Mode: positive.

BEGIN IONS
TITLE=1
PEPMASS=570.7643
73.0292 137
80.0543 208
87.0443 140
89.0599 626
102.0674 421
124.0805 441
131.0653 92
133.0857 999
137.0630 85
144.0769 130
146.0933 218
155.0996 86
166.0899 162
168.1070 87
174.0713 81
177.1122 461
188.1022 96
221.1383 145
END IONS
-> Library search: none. No confident formula. Low-mass fragments fit 133.0857 C6H13O3+, 89.0599 C4H9O2+, 87.0443 C4H7O2+. Possible markers: 133.0857 (polyethylene glycol unit), 89.0599 (polyethylene glycol unit). Retention time: 293 s.

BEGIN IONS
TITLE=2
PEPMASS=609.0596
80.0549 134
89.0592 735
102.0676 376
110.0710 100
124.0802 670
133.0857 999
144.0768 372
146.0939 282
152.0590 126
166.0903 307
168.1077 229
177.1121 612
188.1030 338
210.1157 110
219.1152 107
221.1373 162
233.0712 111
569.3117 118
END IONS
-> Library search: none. No confident formula. Low-mass fragments fit 133.0857 C6H13O3+, 110.0710 C5H8N3+, 89.0592 C4H9O2+. Possible markers: 133.0857 (polyethylene glycol unit), 89.0592 (polyethylene glycol unit). Retention time: 294 s.

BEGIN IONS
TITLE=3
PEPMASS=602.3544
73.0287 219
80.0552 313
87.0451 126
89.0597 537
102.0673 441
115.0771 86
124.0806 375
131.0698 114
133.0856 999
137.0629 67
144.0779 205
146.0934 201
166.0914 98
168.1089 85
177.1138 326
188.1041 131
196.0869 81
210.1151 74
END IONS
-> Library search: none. No confident formula. Low-mass fragments fit 133.0856 C6H13O3+, 131.0698 C6H11O3+, 89.0597 C4H9O2+, 73.0287 C3H5O2+. Possible markers: 133.0856 (polyethylene glycol unit), 89.0597 (polyethylene glycol unit). Retention time: 295 s.

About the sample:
Organism: Homo sapiens
Instrument: impact
Sample: clinical group: inflammatory bowel disease; material: intestinal biopsy
